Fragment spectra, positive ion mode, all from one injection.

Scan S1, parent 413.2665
strong (>30%): 413.267 [C24H38NaO4+ precursor]
medium (5-30%): 95.086 [C7H11+] 122.097 271.227 [C16H31O3+]
weak (<5%): 67.055 [C5H7+] 69.070 [C5H9+] 81.070 [C6H9+] 83.086 [C6H11+] 89.060 93.070 [C7H9+] 97.101 [C7H13+] 109.101 [C8H13+] 119.085 [C9H11+] 125.096 [C8H13O+] 133.101 [C10H13+] 145.102 [C11H13+] 159.117 [C12H15+] 272.229
Interpretation: Best ion formula, uncertain: C24H38NaO4+. RT 265 s.
Possible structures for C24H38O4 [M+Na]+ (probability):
  3a,7k-chenodeoxy-cholic-acid, CC(CCC(=O)O)C1CCC2C3C(=O)CC4CC(O)CCC4(C)C3CCC12C: 0.19
  not listed: 0.81

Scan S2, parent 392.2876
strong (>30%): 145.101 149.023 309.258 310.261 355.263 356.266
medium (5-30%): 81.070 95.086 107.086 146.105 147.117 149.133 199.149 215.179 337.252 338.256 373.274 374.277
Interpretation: Likely 12-Ketolithocholic acid, CC(CCC(=O)O)C1CCC2C3CCC4CC(O)CCC4(C)C3CC(=O)C12C or a close isomer (C24H38O4, [M+H]+). What was isolated is the M+1 isotope of that ion. RT 286 s.

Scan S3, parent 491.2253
strong (>30%): 249.110 [C12H18NaO4+] 265.104 [C12H18NaO5+] 491.225 [C24H36NaO9+ precursor]
medium (5-30%): 81.034 [C5H5O+] 81.070 [C6H9+] 95.049 [C6H7O+] 107.086 [C8H11+] 109.101 [C8H13+] 119.086 [C9H11+] 131.086 [C10H11+] 133.101 [C10H13+] 149.096 [C10H13O+] 161.096 [C11H13O+] 165.091 [C10H13O2+] 175.112 [C12H15O+] 205.121 [C11H18NaO2+] 250.113 267.120 [C12H20NaO5+]
Interpretation: Best ion formula, uncertain: C24H36NaO9+. RT 240 s.

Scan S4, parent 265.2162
strong (>30%): 67.055 [C5H7+] 81.070 [C6H9+] 89.023 95.086 [C7H11+] 109.101 [C8H13+] 123.117 [C9H15+] 265.216 [C17H29O2+ precursor]
medium (5-30%): 57.070 [C4H9+] 69.070 [C5H9+] 71.013 [C3H3O2+] 83.086 [C6H11+] 93.070 [C7H9+] 99.044 [C5H7O2+] 122.072 123.080 [C8H11O+] 137.096 [C9H13O+] 145.086 249.185 [C16H25O2+ (CH4 lost)]
Interpretation: Composition C17H29O2+; not identified further. RT 274 s.

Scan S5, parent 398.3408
strong (>30%): 398.342 [C27H44NO+ precursor]
medium (5-30%): 67.055 [C5H7+] 81.034 [C5H5O+] 81.070 [C6H9+] 95.086 [C7H11+] 99.044 109.101 [C8H13+] 111.044 119.086 [C9H11+] 133.102 [C10H13+] 135.081 [C9H11O+] 155.070 336.193
weak (<5%): 99.080 [C6H11O+] 121.101 [C9H13+] 145.102 [C11H13+] 159.117 [C12H15+] 327.231
Interpretation: Best ion formula, uncertain: C27H44NO+. This ion alone may not settle the call. RT 247 s.

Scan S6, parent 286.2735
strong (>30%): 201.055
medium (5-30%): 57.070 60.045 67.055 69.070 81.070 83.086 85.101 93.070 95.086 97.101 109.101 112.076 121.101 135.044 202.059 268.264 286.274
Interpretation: C17H36NO2+; most likely C17H35NO2 as [M+H]+. No structure assigned. RT 274 s.

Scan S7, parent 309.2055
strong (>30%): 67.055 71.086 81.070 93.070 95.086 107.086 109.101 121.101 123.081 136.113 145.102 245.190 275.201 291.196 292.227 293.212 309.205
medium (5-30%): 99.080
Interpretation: Losses from the precursor: H2O to 291.196, CH2O2 + H2O to 245.190. By mass alone: 145.102 C11H13+, 136.113 C9H14N+, 123.081 C8H11O+, 121.101 C9H13+, 109.101 C8H13+, 107.086 C8H11+, 99.080 C6H11O+, 95.086 C7H11+, 93.070 C7H9+, 81.070 C6H9+, 71.086 C5H11+, 67.055 C5H7+. No confident formula. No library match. RT 289 s.

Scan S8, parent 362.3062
strong (>30%): 91.054 [C7H7+] 362.305 [C23H40NO2+ precursor]
medium (5-30%): 58.066 [C3H8N+] 67.055 [C5H7+] 71.049 [C4H7O+] 81.070 [C6H9+] 93.070 [C7H9+] 95.085 [C7H11+] 107.086 [C8H11+] 109.101 [C8H13+] 121.101 [C9H13+] 123.117 [C9H15+] 133.101 [C10H13+] 155.107 [C9H15O2+] 193.123 [C12H17O2+] 263.201 [C17H27O2+ (C6H13N lost)] 270.243 [C16H32NO2+ (C7H8 lost)] 295.089
Interpretation: Likely C[N+](C)(CCCCCCCCCCCCCC(=O)O)Cc1ccccc1 or a close isomer (C23H40NO2, [M]+). Class: Benzene and substituted derivatives. RT 257 s.
Possible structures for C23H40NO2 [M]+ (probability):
  C[N+](C)(CCCCCCCCCCCCCC(=O)O)Cc1ccccc1: 0.72
  not listed: 0.28

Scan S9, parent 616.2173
strong (>30%): 137.060 [C8H9O2+] 161.060 [C10H9O2+] 291.102 [C19H15O3+] 323.128 [C20H19O4+]
medium (5-30%): 121.029 [C7H5O2+] 133.065 [C9H9O+] 162.063 199.076 [C13H11O2+] 208.061 [C10H10NO4+] 231.080 [C17H11O+] 259.075 [C18H11O2+] 260.083 263.106 [C18H15O2+] 292.105 324.131
weak (<5%): 138.063 248.083 276.078
Interpretation: Likely Quiquesetinerviusin a, COc1cc(C2Oc3c(OC)cc(C=CCOC(=O)c4ccc(O)cc4)cc3C2COC(=O)c2ccc(O)cc2)ccc1O (C34H30O10, [M+NH4]+). RT 288 s.
Possible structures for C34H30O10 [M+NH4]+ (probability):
  Quiquesetinerviusin a, COc1cc(C2Oc3c(OC)cc(C=CCOC(=O)c4ccc(O)cc4)cc3C2COC(=O)c2ccc(O)cc2)ccc1O: 0.74
  not listed: 0.26

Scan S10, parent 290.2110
strong (>30%): 62.982 217.045 272.201 [C18H26NO+ (H2O lost)] 290.211 [C18H28NO2+ precursor]
medium (5-30%): 55.055 [C4H7+] 69.070 [C5H9+] 71.086 [C5H11+] 81.070 [C6H9+] 83.086 [C6H11+] 93.070 [C7H9+] 95.086 [C7H11+] 97.101 [C7H13+] 109.101 [C8H13+] 131.049 [C9H7O+] 149.060 [C9H9O2+] 217.195 [C16H25+ (C2H3NO2 lost)] 235.055 273.186 [C18H25O2+ (NH3 lost)]
Interpretation: Best ion formula, uncertain: C18H28NO2+. RT 268 s.

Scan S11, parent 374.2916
strong (>30%): 81.070 [C6H9+] 357.279
medium (5-30%): 93.070 [C7H9+] 95.086 [C7H11+] 98.984 107.086 [C8H11+] 109.101 [C8H13+] 119.086 [C9H11+] 121.101 [C9H13+] 133.101 [C10H13+] 135.117 [C10H15+] 147.117 [C11H15+] 149.096 [C10H13O+] 149.133 [C11H17+] 175.148 [C13H19+] 201.165 [C15H21+] 215.180 229.196 [C17H25+]
Interpretation: Best ion formula, uncertain: C20H40NO5+. RT 274 s.

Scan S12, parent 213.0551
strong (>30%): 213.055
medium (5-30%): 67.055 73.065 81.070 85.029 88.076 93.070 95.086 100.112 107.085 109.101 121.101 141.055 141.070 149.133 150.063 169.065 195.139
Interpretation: Losses from the precursor: CO2 to 169.065. By mass alone: 141.070 C11H9+, 88.076 C4H10NO+, 73.065 C4H9O+. No confident formula. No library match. RT 236 s.

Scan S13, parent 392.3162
strong (>30%): 81.070 [C6H9+] 95.086 [C7H11+] 149.024 [C8H5O3+] 357.279 [C24H37O2+ (H2O + NH3 lost)] 374.306 [C24H40NO2+ (H2O lost)] 375.309 392.316 [C24H42NO3+ precursor]
medium (5-30%): 83.086 [C6H11+] 107.086 [C8H11+] 109.101 [C8H13+] 121.101 [C9H13+] 133.101 [C10H13+] 135.117 [C10H15+] 147.117 [C11H15+] 149.133 [C11H17+] 161.133 [C12H17+] 215.180 [C16H23+] 358.283
Interpretation: [M+H]+ of C24H41NO3; a weak lead is CC(CCC(=O)O)C1CCC2C3C(O)CC4CC(N)CCC4(C)C3CCC12C or something close to it. Class: Steroids and steroid derivatives. RT 236 s.
Possible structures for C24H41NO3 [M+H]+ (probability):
  CC(CCC(=O)O)C1CCC2C3C(O)CC4CC(N)CCC4(C)C3CCC12C: 0.12
  CC(CCC(=O)O)C1CCC2C3CCC4CC(N)CCC4(C)C3CC(O)C12C: 0.08
  not listed: 0.80

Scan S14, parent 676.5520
strong (>30%): 270.279 [C17H36NO+] 288.290 [C17H38NO2+]
medium (5-30%): 60.045 [C2H6NO+] 271.283 289.293
weak (<5%): 55.055 59.050 67.055 69.070 81.070 83.086 89.060 91.889 95.086 97.101 109.101 240.269 [C16H34N+] 252.269
Interpretation: Best ion formula, uncertain: C41H74NO6+. RT 286 s.

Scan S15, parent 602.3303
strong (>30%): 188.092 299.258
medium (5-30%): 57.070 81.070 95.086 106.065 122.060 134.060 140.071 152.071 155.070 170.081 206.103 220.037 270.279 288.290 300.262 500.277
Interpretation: By mass alone: 170.081 C8H12NO3+, 155.070 C8H11O3+, 152.071 C8H10NO2+, 140.071 C7H10NO2+, 122.060 C7H8NO+, 106.065 C7H8N+, 95.086 C7H11+, 81.070 C6H9+, 57.070 C4H9+. Candidate ion formulas, none certain: C31H49NNaO9+, score 0.18. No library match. RT 287 s.

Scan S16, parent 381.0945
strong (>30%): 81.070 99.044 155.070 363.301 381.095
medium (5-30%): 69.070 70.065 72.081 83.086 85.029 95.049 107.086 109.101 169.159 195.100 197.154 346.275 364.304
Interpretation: By mass alone: 169.159 C11H21O+, 155.070 C8H11O3+, 109.101 C8H13+, 107.086 C8H11+, 99.044 C5H7O2+, 95.049 C6H7O+, 85.029 C4H5O2+, 83.086 C6H11+, 81.070 C6H9+, 72.081 C4H10N+, 70.065 C4H8N+, 69.070 C5H9+. No confident formula. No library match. RT 259 s.

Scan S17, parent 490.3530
strong (>30%): 273.221 [C19H29O+] 430.332 [C27H44NO3+ (C2H4O2 lost)] 431.335 490.353 [C29H48NO5+ precursor]
medium (5-30%): 70.065 [C4H8N+] 81.034 [C5H5O+] 81.070 [C6H9+] 93.070 [C7H9+] 95.086 [C7H11+] 105.070 [C8H9+] 109.102 [C8H13+] 121.065 [C8H9O+] 121.102 [C9H13+] 145.102 [C11H13+] 161.132 [C12H17+] 255.210 [C19H27+] 383.295 [C26H39O2+] 412.322 [C27H42NO2+ (C2H6O3 lost)]
Interpretation: C29H48NO5+; most likely C29H47NO5 as [M+H]+. No structure assigned. Class: Steroids and steroid derivatives. RT 226 s.
Possible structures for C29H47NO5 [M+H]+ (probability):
  CC(=O)OC1CC(CO)CNC12OC1CC3C4CCC5CC(O)CCC5(C)C4CCC3(C)C1C2C (in silico): 0.15
  CC(=O)OC1CCC2(C)C(CCC3C2CCC2(C)C3CC3OC4(NCC(CO)CC4O)C(C)C32)C1 (in silico): 0.03
  not listed: 0.82

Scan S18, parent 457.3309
strong (>30%): 89.060 149.096 [C10H13O+] 165.091 [C10H13O2+] 457.330 [C29H45O4+ precursor]
medium (5-30%): 57.070 [C4H9+] 69.070 [C5H9+] 71.086 [C5H11+] 81.070 [C6H9+] 83.086 [C6H11+] 95.086 [C7H11+] 109.101 [C8H13+] 121.102 [C9H13+] 123.117 [C9H15+] 133.086 135.117 [C10H15+] 149.133 [C11H17+] 166.094 189.128 [C13H17O+]
Interpretation: C29H45O4+; most likely C29H44O4 as [M+H]+. No structure assigned. RT 282 s.
Possible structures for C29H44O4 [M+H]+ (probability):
  CC(=CCCC(C)=CCCC1(C)CCc2c(C)c(O)c(C)c(C)c2O1)CCC=C(CO)CO: 0.38
  not listed: 0.62

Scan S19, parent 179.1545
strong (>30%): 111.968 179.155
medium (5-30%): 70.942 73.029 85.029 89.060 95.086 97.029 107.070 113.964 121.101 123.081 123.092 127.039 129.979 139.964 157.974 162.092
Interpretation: Best ion formula, uncertain: C11H19N2+. Some main peaks are unassigned, so the spectrum may be mixed. RT 262 s.

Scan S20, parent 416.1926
strong (>30%): 149.060 [C9H9O2+]
medium (5-30%): 71.049 [C4H7O+] 81.034 [C5H5O+] 81.070 [C6H9+] 86.097 89.060 [C4H9O2+] 95.086 [C7H11+] 97.065 [C6H9O+] 99.044 [C5H7O2+] 109.065 [C7H9O+] 125.096 [C8H13O+] 132.012 145.050 [C6H9O4+] 150.063 168.102 [C9H14NO2+] 193.087 [C11H13O3+] 290.139 [C16H20NO4+] 302.143
Interpretation: C19H30NO9+; most likely C19H26O9 as [M+NH4]+. No structure assigned. RT 227 s.
Possible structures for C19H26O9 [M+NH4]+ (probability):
  O=C(CCC(=O)OCCOCCOC(=O)c1ccccc1)OCCOCCO (in silico): 0.11
  not listed: 0.89

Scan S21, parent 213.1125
strong (>30%): 73.065 [C4H9O+] 100.112 139.039 [C7H7O3+ (C4H10O lost)] 141.055 [C7H9O3+ (C4H8O lost)] 213.113 [C11H17O4+ precursor]
medium (5-30%): 72.081 81.070 [C6H9+] 88.076 89.060 [C4H9O2+] 95.086 [C7H11+] 97.065 [C6H9O+] 107.086 [C8H11+] 109.029 [C6H5O2+] 121.102 [C9H13+ (C2H4O4 lost)] 124.052 [C7H8O2+•] 125.060 [C7H9O2+ (C4H8O2 lost)] 150.063 169.171
Interpretation: C11H17O4+; most likely C11H16O4 as [M+H]+. No structure assigned. RT 275 s.

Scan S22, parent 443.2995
strong (>30%): 163.075 [C10H11O2+]
medium (5-30%): 81.070 [C6H9+] 89.060 95.086 [C7H11+] 99.081 [C6H11O+] 105.034 [C7H5O+] 109.065 [C7H9O+] 109.101 [C8H13+] 135.081 [C9H11O+] 135.117 [C10H15+] 137.071 145.050 [C6H9O4+] 149.060 [C9H9O2+] 149.096 [C10H13O+] 151.076 [C9H11O2+] 163.112 [C11H15O+] 164.079 247.118 [C11H19O6+]
Interpretation: Best ion formula, uncertain: C24H43O7+. A better scan would help confirm this. RT 256 s.

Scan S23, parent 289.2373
strong (>30%): 55.055 [C4H7+] 69.070 [C5H9+] 81.070 [C6H9+] 83.086 [C6H11+] 95.086 [C7H11+] 97.101 [C7H13+] 109.101 [C8H13+] 111.117 [C8H15+] 119.086 [C9H11+] 121.101 [C9H13+] 133.101 [C10H13+] 135.117 [C10H15+] 147.117 [C11H15+] 217.195 [C16H25+ (H8O4 lost)] 235.206 [C16H27O+ (3 H2O lost)] 244.206 272.201
medium (5-30%): 107.086 [C8H11+]
Interpretation: C16H33O4+; most likely C16H32O4 as [M+H]+. No structure assigned. Class: Fatty Acyls. RT 244 s.
Possible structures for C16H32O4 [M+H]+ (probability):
  10,16-dihydroxyhexadecanoic acid, O=C(O)CCCCCCCCC(O)CCCCCCO: 0.13
  9,16-dihydroxy-palmitic acid, O=C(O)CCCCCCCC(O)CCCCCCCO: 0.05
  11,16-dihydroxyhexadecanoic acid, O=C(O)CCCCCCCCCC(O)CCCCCO: 0.03
  not listed: 0.79

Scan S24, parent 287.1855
strong (>30%): 81.070 [C6H9+] 95.086 [C7H11+] 250.071 269.045
medium (5-30%): 67.055 [C5H7+] 93.070 [C7H9+] 107.086 [C8H11+] 121.101 [C9H13+] 133.102 [C10H13+] 135.117 [C10H15+] 149.133 [C11H17+] 159.117 [C12H15+] 164.071 177.128 [C12H17O+] 187.148 [C14H19+] 195.139 [C12H19O2+ (C3H8O3 lost)] 232.060 270.048
Interpretation: C15H27O5+; most likely C15H26O5 as [M+H]+. No structure assigned. A better scan would help confirm this. RT 226 s.

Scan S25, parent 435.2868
strong (>30%): 139.051 [C6H7N2O2+] 435.287 [C24H39N2O5+ precursor]
medium (5-30%): 57.070 [C4H9+] 69.070 [C5H9+] 81.070 [C6H9+] 83.086 [C6H11+] 93.070 [C7H9+] 95.086 [C7H11+] 97.101 [C7H13+] 109.101 [C8H13+] 119.086 [C9H11+] 121.040 [C6H5N2O+] 125.096 [C8H13O+] 135.117 [C10H15+] 144.081 [C10H10N+] 159.117 [C12H15+] 161.133 [C12H17+] 417.275 [C24H37N2O4+ (H2O lost)]
Interpretation: C24H39N2O5+; most likely C24H38N2O5 as [M+H]+. No structure assigned. RT 261 s.

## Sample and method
Organism or sample type: Homo sapiens
MS platform: Q Exactive
Study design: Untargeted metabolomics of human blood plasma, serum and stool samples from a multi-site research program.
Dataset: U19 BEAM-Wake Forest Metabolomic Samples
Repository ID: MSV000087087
